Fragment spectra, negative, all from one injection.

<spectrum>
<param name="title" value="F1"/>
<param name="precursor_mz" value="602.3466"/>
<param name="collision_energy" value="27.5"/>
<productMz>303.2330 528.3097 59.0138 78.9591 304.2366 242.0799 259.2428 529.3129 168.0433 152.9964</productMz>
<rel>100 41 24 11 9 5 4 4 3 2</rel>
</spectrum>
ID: Probably LPC 20:4, C28H50NO7P, as [M+CH3COO]-.
Peak formulas, by exact mass: m/z 528.3097 C27H47NO7P- loss of C3H6O2; m/z 303.2330 C20H31O2-; m/z 242.0799 C7H17NO6P-; m/z 78.9591 O3P-; m/z 59.0138 C2H3O2-

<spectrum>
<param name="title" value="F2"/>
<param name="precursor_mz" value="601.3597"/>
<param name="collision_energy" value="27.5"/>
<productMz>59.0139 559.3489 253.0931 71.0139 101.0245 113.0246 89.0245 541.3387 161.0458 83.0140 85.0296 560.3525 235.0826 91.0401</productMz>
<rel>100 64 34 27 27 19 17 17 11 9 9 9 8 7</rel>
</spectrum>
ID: Tentative composition C31H53O11-.
Peak formulas, by exact mass: m/z 559.3489 C29H51O10- loss of C2H2O; m/z 541.3387 C29H49O9- loss of C2H4O2; m/z 253.0931 C9H17O8-; m/z 235.0826 C9H15O7-; m/z 161.0458 C6H9O5-; m/z 113.0246 C5H5O3-; m/z 101.0245 C4H5O3-; m/z 91.0401 C3H7O3-; m/z 89.0245 C3H5O3-; m/z 85.0296 C4H5O2-; m/z 83.0140 C4H3O2-; m/z 71.0139 C3H3O2-; m/z 59.0139 C2H3O2-

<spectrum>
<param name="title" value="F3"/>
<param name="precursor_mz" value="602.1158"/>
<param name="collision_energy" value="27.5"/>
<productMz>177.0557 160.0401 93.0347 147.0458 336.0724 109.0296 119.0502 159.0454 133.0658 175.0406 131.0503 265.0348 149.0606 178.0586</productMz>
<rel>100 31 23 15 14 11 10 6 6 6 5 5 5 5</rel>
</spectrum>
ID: By mass alone: 133.0658 C9H9O-, 131.0503 C9H7O-, 119.0502 C8H7O-, 109.0296 C6H5O2-, 93.0347 C6H5O-. Possible markers: 93.0347 (phenolate).

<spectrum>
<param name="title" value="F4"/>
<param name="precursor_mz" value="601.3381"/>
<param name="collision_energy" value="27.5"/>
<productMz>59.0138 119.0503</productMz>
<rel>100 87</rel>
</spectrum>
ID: Tentative composition C34H49O9-.
Peak formulas, by exact mass: m/z 119.0503 C8H7O-; m/z 59.0138 C2H3O2-

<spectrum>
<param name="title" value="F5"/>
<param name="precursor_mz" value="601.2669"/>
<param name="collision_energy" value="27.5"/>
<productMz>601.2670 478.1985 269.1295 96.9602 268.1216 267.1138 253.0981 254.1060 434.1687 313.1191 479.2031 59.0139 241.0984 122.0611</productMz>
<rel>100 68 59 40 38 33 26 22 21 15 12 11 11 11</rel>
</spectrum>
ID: By mass alone: 122.0611 C7H8NO-, 59.0139 C2H3O2-.

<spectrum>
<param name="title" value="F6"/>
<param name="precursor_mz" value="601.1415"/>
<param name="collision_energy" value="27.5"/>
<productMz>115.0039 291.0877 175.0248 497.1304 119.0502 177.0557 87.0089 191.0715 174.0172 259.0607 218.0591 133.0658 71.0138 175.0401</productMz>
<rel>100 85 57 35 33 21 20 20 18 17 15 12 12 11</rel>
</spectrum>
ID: By mass alone: 119.0502 C8H7O-, 115.0039 C4H3O4-, 87.0089 C3H3O3-, 71.0138 C3H3O2-.

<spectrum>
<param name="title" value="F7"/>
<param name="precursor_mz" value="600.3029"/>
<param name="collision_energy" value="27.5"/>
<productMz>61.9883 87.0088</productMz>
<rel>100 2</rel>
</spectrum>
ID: Tentative composition C29H46NO12-.

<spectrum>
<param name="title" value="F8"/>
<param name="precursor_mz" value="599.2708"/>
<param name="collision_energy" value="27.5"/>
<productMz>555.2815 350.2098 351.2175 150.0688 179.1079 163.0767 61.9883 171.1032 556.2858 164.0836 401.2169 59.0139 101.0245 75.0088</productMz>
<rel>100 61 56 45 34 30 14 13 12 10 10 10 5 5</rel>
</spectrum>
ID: Tentative composition C29H43O13-.
Peak formulas, by exact mass: m/z 555.2815 C28H43O11- loss of CO2; m/z 179.1079 C11H15O2-; m/z 171.1032 C9H15O3-; m/z 163.0767 C10H11O2-; m/z 150.0688 C9H10O2-•; m/z 101.0245 C4H5O3-; m/z 75.0088 C2H3O3-; m/z 59.0139 C2H3O2-

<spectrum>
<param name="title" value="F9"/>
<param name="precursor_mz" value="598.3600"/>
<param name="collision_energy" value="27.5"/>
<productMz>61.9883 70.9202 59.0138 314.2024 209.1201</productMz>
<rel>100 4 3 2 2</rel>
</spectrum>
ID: Tentative composition C31H52NO10-.

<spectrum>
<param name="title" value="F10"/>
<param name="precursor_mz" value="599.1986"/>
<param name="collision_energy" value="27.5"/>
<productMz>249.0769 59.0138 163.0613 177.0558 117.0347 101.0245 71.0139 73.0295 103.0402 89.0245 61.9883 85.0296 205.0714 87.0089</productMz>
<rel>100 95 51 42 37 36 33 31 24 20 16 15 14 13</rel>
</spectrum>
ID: Tentative composition C27H35O15-.
Peak formulas, by exact mass: m/z 249.0769 C13H13O5-; m/z 177.0558 C10H9O3-; m/z 163.0613 C6H11O5-; m/z 117.0347 C8H5O-; m/z 103.0402 C4H7O3-; m/z 101.0245 C4H5O3-; m/z 89.0245 C3H5O3-; m/z 87.0089 C3H3O3-; m/z 85.0296 C4H5O2-; m/z 73.0295 C3H5O2-; m/z 71.0139 C3H3O2-; m/z 59.0138 C2H3O2-

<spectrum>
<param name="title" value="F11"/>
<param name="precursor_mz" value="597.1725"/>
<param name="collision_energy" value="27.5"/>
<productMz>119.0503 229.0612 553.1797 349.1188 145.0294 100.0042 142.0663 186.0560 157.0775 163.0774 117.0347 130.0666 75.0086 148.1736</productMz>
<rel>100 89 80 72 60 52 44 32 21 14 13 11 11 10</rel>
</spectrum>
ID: By mass alone: 157.0775 C10H9N2-, 142.0663 C10H8N-, 130.0666 C9H8N-, 119.0503 C8H7O-, 117.0347 C8H5O-, 100.0042 C3H2NO3-, 75.0086 C2H3O3-.

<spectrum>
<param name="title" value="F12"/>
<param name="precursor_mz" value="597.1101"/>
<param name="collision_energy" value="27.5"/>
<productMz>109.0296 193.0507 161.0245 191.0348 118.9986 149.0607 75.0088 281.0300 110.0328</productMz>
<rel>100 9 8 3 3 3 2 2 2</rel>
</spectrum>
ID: Tentative composition C25H25O17-.
Peak formulas, by exact mass: m/z 193.0507 C10H9O4-; m/z 161.0245 C9H5O3-; m/z 109.0296 C6H5O2-

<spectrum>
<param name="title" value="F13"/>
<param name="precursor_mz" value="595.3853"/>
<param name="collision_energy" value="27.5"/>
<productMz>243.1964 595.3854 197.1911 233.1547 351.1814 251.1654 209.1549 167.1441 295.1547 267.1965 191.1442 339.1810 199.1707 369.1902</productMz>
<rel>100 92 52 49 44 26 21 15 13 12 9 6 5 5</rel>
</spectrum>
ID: Tentative composition C33H55O9-.
Peak formulas, by exact mass: m/z 595.3854 C33H55O9- precursor; m/z 351.1814 C19H27O6-; m/z 267.1965 C16H27O3-; m/z 251.1654 C15H23O3-; m/z 243.1964 C14H27O3-; m/z 233.1547 C15H21O2-; m/z 209.1549 C13H21O2-; m/z 199.1707 C12H23O2-; m/z 197.1911 C13H25O-; m/z 191.1442 C13H19O-; m/z 167.1441 C11H19O-

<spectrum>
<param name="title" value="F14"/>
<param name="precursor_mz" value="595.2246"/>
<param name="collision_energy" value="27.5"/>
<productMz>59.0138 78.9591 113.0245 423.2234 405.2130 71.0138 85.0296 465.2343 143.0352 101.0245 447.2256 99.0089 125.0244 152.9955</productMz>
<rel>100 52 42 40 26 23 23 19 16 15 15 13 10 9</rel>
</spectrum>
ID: By mass alone: 143.0352 C6H7O4-, 125.0244 C6H5O3-, 113.0245 C5H5O3-, 101.0245 C4H5O3-, 99.0089 C4H3O3-, 85.0296 C4H5O2-, 71.0138 C3H3O2-, 59.0138 C2H3O2-. Possible markers: 113.0245 (hexuronic acid or hexose fragment).

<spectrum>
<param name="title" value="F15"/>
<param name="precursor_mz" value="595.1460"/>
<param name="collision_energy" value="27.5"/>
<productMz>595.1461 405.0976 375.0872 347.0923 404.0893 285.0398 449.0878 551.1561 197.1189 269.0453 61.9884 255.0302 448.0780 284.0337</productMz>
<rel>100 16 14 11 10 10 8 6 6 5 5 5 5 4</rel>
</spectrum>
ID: Tentative composition C30H27O13-.

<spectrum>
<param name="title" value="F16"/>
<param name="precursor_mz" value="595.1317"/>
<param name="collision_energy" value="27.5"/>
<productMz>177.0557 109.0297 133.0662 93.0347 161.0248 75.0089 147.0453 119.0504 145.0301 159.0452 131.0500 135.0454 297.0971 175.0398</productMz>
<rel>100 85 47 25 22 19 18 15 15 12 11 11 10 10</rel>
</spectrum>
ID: By mass alone: 109.0297 C6H5O2-, 93.0347 C6H5O-, 75.0089 C2H3O3-. Possible markers: 93.0347 (phenolate).

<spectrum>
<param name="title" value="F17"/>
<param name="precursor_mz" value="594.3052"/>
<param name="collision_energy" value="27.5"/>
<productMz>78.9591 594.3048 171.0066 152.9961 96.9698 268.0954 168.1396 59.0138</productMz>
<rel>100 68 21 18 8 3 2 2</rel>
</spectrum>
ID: Tentative formulas, best first: C27H49NO11P-, score 0.83. Top candidate: [M-H]- of C27H50NO11P. Assuming C27H49NO11P-: fragments: 171.0066 C3H8O6P-, 152.9961 C3H6O5P-, 96.9698 H2O4P-, 78.9591 O3P-.

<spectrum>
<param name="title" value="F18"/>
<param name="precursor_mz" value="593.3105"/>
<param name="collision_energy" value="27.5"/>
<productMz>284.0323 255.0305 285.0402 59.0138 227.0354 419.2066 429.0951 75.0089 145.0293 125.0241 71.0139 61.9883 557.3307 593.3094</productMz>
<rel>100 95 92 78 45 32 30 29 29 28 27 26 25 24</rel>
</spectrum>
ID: By mass alone: 75.0089 C2H3O3-, 71.0139 C3H3O2-, 59.0138 C2H3O2-.

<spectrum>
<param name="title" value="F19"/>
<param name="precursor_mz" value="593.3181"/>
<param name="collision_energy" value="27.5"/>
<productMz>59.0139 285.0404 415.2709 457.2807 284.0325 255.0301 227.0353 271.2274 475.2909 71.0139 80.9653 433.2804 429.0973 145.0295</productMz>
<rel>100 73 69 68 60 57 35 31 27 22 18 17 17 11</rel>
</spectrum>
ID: Tentative composition C28H49O13-.
Peak formulas, by exact mass: m/z 415.2709 C22H39O7-; m/z 285.0404 C15H9O6-; m/z 227.0353 C13H7O4-; m/z 145.0295 C9H5O2-; m/z 71.0139 C3H3O2-; m/z 59.0139 C2H3O2-

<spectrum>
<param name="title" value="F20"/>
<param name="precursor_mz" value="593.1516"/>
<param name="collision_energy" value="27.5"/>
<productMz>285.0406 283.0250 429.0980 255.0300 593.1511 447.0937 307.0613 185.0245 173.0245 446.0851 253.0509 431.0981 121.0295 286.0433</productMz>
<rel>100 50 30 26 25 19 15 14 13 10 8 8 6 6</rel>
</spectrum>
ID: Likely Kaempferol-3-O-glucoside-7-O-rhamnoside, CC1OC(Oc2cc(O)c3c(=O)c(OC4OC(CO)C(O)C(O)C4O)c(-c4ccc(O)cc4)oc3c2)C(O)C(O)C1O or a close isomer (C27H30O15, [M-H]-). Likely class: Flavonoids.
Peak formulas, by exact mass: m/z 593.1511 C27H29O15- precursor; m/z 447.0937 C21H19O11-; m/z 429.0980 C25H17O7-; m/z 307.0613 C18H11O5-; m/z 285.0406 C15H9O6-; m/z 253.0509 C15H9O4-; m/z 121.0295 C7H5O2-
Chance of each structure for C27H30O15 [M-H]-: 0.20 kaempferol 3-O-rhamnoside-7-O-glucoside, CC1OC(Oc2c(-c3ccc(O)cc3)oc3cc(OC4OC(CO)C(O)C(O)C4O)cc(O)c3c2=O)C(O)C(O)C1O; 0.07 Kaempferol-3-O-glucoside-7-O-rhamnoside, CC1OC(Oc2cc(O)c3c(=O)c(OC4OC(CO)C(O)C(O)C4O)c(-c4ccc(O)cc4)oc3c2)C(O)C(O)C1O; 0.73 none of these

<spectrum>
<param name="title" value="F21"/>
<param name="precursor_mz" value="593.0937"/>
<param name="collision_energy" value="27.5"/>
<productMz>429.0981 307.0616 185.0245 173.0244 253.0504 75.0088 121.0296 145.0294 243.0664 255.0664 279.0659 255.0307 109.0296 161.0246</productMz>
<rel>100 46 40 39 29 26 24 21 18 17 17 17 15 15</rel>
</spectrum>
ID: Ion C29H21O14-, likely [M-H]- of C29H22O14; structure open.
Peak formulas, by exact mass: m/z 429.0981 C25H17O7-; m/z 307.0616 C18H11O5-; m/z 255.0664 C15H11O4-; m/z 253.0504 C15H9O4-; m/z 243.0664 C14H11O4-; m/z 161.0246 C9H5O3-; m/z 145.0294 C9H5O2-; m/z 121.0296 C7H5O2-; m/z 109.0296 C6H5O2-; m/z 75.0088 C2H3O3-

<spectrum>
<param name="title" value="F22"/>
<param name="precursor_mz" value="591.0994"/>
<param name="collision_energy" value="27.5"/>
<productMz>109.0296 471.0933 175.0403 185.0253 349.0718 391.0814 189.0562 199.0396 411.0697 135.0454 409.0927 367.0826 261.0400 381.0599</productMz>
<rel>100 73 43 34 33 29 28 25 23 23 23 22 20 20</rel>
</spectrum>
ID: Tentative composition C26H23O16-.
Peak formulas, by exact mass: m/z 367.0826 C20H15O7-; m/z 189.0562 C11H9O3-; m/z 175.0403 C10H7O3-; m/z 135.0454 C8H7O2-; m/z 109.0296 C6H5O2-

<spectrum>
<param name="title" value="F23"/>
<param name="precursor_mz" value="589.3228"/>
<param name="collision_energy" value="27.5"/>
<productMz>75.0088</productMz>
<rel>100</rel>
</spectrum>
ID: Tentative composition C29H49O12-.
Peak formulas, by exact mass: m/z 75.0088 C2H3O3-

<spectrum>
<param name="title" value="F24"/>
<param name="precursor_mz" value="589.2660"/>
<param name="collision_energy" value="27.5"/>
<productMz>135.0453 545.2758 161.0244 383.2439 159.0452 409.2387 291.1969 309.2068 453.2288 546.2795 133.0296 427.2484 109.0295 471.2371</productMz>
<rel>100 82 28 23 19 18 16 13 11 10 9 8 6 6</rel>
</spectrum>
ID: Tentative composition C31H41O11-.
Peak formulas, by exact mass: m/z 545.2758 C30H41O9- loss of CO2; m/z 453.2288 C27H33O6-; m/z 409.2387 C26H33O4-; m/z 291.1969 C18H27O3-; m/z 161.0244 C9H5O3-; m/z 159.0452 C10H7O2-; m/z 135.0453 C8H7O2-; m/z 133.0296 C8H5O2-; m/z 109.0295 C6H5O2-

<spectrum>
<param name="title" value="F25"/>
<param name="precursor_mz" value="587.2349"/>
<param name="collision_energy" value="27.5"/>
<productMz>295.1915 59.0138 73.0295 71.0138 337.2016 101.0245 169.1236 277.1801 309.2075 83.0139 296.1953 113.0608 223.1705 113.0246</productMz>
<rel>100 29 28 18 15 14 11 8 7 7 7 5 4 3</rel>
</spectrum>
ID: Tentative composition C27H39O14-.
Peak formulas, by exact mass: m/z 309.2075 C18H29O4-; m/z 295.1915 C17H27O4-; m/z 223.1705 C14H23O2-; m/z 169.1236 C10H17O2-; m/z 113.0608 C6H9O2-; m/z 101.0245 C4H5O3-; m/z 83.0139 C4H3O2-; m/z 73.0295 C3H5O2-; m/z 71.0138 C3H3O2-; m/z 59.0138 C2H3O2-

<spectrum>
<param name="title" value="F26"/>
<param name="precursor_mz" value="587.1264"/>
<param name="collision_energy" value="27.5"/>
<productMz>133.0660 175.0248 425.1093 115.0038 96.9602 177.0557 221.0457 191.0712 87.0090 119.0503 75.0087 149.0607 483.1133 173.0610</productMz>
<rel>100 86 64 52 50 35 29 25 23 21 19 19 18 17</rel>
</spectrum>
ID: By mass alone: 133.0660 C9H9O-, 119.0503 C8H7O-, 115.0038 C4H3O4-, 87.0090 C3H3O3-, 75.0087 C2H3O3-.

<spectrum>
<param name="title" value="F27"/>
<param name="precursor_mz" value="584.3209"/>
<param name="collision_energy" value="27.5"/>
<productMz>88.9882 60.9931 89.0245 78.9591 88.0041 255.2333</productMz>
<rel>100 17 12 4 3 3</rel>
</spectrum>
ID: Tentative composition C26H51NO11P-.
Peak formulas, by exact mass: m/z 89.0245 C3H5O3-; m/z 88.9882 C2HO4-; m/z 78.9591 O3P-; m/z 60.9931 CHO3-

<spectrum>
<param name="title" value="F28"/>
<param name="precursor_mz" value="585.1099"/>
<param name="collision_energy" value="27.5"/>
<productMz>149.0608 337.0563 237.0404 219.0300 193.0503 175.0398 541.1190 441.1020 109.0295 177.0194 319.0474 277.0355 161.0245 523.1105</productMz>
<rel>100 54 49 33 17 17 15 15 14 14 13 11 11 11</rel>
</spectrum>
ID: By mass alone: 109.0295 C6H5O2-.

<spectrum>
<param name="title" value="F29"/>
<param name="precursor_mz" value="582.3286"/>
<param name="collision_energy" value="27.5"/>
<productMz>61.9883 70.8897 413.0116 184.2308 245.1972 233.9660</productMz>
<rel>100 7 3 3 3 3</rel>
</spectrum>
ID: Tentative formulas, best first: C30H48NO10-, score 0.57.

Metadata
Species named by the depositors: Nephrolepis auriculata
Mass spectrometer: Q Exactive
Title: Reference metabolome of Nephrolepis auriculata, several tissues, redundant spectra removed
